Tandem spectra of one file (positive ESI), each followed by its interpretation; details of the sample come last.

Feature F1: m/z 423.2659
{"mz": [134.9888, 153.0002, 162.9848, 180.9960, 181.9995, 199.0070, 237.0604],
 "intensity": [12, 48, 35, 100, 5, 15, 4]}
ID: Tentative formulas, best first: C23H39N2O3S+, score 0.11. Eluted at 7.5 min.

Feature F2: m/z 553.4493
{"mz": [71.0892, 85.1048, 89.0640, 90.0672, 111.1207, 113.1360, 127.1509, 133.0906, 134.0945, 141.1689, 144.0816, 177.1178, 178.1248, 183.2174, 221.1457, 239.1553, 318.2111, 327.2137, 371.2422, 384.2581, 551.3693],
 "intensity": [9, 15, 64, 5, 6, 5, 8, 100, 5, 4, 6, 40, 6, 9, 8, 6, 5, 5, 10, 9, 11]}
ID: Best ion formula, uncertain: C28H61N2O8+. Another ion of the same compound would help confirm this. Much of the strong signal is not assigned to this ion. Eluted at 7.4 min.

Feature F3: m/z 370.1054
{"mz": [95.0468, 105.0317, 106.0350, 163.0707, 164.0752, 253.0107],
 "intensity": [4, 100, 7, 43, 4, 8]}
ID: Tentative formulas, best first: C16H18F2N3O3S+, score 0.84. The first would be C16H17F2N3O3S as [M+H]+. Eluted at 6.8 min.

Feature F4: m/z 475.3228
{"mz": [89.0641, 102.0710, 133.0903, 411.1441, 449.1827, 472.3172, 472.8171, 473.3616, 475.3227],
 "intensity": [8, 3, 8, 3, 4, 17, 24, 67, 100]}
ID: Best ion formula, uncertain: C27H43N2O5+. This spectrum alone may not be enough to confirm it. Eluted at 7.2 min.

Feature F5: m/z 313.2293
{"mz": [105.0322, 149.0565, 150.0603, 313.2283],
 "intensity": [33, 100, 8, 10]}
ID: Best ion formula, uncertain: C18H31O4+. The selected precursor is its M+2 isotope peak. Eluted at 6.6 min.

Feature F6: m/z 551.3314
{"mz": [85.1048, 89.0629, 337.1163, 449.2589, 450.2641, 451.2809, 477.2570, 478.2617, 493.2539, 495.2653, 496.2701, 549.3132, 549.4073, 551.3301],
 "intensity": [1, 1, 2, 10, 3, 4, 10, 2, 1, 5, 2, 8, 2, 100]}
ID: Best ion formula, uncertain: C33H44FN2O4+. This scan alone may not settle the call. Eluted at 8.4 min.
Peaks:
551.3301 C33H44FN2O4+ precursor
495.2653 C29H36FN2O4+ (loss of C4H8)
493.2539 C29H34FN2O4+ (loss of C4H10)
477.2570 C29H34FN2O3+ (loss of C4H10O)
337.1163 C19H17N2O4+
Chance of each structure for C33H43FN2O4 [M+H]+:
Cc1nc2c(cc(C3CCC(C)(C)CC3)n2C)c(-c2cc(F)c3c(c2C)CCCO3)c1C(OC(C)(C)C)C(=O)O: 27%
none of these: 73%

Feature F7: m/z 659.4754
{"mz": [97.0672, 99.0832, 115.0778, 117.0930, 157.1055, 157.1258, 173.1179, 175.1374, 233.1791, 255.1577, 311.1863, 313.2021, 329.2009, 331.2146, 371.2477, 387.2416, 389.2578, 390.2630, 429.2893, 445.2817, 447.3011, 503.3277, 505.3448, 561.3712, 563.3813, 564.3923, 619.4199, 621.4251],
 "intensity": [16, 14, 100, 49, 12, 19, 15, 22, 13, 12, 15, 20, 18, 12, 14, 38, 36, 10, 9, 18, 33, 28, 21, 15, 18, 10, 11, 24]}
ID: Best ion formula, uncertain: C34H68NaO10+. Another ion of the same compound would help confirm this. Much of the strong signal is not assigned to this ion. Eluted at 8.9 min.

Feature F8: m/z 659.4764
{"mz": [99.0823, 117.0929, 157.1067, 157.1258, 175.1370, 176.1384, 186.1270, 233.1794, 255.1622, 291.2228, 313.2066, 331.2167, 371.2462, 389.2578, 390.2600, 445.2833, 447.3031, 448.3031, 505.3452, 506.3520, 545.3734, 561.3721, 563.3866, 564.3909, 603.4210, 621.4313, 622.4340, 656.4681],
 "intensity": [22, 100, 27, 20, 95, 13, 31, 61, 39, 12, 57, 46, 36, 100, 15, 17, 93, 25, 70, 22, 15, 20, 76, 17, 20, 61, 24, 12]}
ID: Low-mass fragments fit 117.0929 C6H13O2+, 99.0823 C6H11O+. Eluted at 8.8 min.

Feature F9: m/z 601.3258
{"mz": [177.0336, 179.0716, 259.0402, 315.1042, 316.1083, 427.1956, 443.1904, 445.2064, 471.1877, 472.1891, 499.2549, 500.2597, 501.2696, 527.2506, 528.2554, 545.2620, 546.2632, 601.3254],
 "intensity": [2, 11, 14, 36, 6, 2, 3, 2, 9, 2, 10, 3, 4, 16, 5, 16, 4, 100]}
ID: Tentative formulas, best first: C30H49O12+, score 0.10. Losses from the precursor: C4H8 to 545.2620. Eluted at 8.2 min.

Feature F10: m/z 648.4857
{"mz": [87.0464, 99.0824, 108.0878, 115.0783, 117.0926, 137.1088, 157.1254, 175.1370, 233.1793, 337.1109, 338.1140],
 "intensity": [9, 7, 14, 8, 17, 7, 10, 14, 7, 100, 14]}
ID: Low-mass fragments fit 137.1088 C8H13N2+, 99.0824 C6H11O+. Eluted at 8.8 min.

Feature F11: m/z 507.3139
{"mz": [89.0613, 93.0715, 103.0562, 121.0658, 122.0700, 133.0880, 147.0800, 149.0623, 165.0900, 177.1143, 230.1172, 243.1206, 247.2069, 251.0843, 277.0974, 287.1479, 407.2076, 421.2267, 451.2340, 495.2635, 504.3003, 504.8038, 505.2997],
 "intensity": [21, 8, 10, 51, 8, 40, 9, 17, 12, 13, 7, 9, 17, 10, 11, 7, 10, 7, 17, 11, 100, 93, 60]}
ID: Low-mass fragments fit 93.0715 C7H9+, 89.0613 C4H9O2+. Possible markers: 89.0613 (polyethylene glycol unit). Eluted at 7.1 min.

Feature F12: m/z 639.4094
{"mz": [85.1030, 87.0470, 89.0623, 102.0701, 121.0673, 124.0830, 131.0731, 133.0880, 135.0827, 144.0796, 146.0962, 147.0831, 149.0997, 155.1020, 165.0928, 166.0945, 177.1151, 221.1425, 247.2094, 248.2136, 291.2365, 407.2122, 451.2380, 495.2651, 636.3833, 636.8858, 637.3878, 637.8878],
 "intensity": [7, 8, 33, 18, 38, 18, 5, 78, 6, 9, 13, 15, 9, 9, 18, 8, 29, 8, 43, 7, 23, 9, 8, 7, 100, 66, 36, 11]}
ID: Best ion formula, uncertain: C33H60NaO10+. This scan alone may not settle the call. Eluted at 7.0 min.

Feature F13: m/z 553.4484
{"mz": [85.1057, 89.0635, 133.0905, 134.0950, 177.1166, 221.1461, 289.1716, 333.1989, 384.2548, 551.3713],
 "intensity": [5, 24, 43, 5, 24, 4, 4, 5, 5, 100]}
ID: Best ion formula, uncertain: C28H61N2O8+. Another ion of the same compound would help confirm this. Much of the strong signal is not assigned to this ion. Eluted at 7.3 min.

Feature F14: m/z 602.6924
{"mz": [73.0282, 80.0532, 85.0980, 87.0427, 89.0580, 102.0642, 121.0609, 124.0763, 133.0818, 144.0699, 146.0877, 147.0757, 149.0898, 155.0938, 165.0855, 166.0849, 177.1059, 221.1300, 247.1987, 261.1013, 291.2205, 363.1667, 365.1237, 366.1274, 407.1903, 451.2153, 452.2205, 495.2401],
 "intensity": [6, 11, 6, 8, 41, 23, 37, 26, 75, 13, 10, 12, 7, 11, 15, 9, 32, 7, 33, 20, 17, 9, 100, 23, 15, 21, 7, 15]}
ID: Low-mass fragments fit 89.0580 C4H9O2+, 87.0427 C4H7O2+, 73.0282 C3H5O2+. Possible markers: 89.0580 (polyethylene glycol unit). Eluted at 6.8 min.

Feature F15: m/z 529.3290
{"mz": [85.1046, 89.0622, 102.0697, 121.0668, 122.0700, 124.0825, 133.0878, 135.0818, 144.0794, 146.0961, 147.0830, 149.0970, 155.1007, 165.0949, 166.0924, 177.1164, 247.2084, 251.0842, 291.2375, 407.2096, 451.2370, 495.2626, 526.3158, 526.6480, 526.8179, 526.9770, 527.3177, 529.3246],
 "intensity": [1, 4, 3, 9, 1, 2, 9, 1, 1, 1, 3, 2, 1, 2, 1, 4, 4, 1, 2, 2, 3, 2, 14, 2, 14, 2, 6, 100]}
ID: Best ion formula, uncertain: C26H51NaO7P+. Another ion of the same compound would help confirm this. Eluted at 7.1 min.

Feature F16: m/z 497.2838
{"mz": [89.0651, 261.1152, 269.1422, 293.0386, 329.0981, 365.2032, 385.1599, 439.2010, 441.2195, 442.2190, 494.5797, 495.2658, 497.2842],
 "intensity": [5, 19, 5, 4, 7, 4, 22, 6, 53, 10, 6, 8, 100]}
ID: The ion is C28H43NaO4P+. Another ion of the same compound would help confirm this. Eluted at 8.1 min.

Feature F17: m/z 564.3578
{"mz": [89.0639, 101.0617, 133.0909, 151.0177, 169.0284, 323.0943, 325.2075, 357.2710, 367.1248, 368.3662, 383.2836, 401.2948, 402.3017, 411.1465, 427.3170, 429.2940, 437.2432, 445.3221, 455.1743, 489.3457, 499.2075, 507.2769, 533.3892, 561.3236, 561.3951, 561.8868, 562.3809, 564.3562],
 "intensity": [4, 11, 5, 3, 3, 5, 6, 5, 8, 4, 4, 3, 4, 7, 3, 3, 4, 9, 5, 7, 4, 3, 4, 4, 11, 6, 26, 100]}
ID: Losses from the precursor: C6H10O5 to 402.3017. Low-mass fragments fit 101.0617 C5H9O2+. Eluted at 8.5 min.

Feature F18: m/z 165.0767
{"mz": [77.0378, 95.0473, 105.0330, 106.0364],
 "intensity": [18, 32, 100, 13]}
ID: Tentative formulas, best first: C7H9N4O+, score 0.52. Eluted at 6.8 min.

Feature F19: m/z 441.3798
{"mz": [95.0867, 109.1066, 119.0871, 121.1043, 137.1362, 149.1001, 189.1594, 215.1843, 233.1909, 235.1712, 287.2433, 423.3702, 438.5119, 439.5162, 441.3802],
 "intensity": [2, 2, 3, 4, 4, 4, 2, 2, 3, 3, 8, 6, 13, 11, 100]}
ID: Losses from the precursor: H2O to 423.3702. Low-mass fragments fit 95.0867 C7H11+. Eluted at 8.9 min.

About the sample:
Source: Homo sapiens
Acquired on: maXis
Preparation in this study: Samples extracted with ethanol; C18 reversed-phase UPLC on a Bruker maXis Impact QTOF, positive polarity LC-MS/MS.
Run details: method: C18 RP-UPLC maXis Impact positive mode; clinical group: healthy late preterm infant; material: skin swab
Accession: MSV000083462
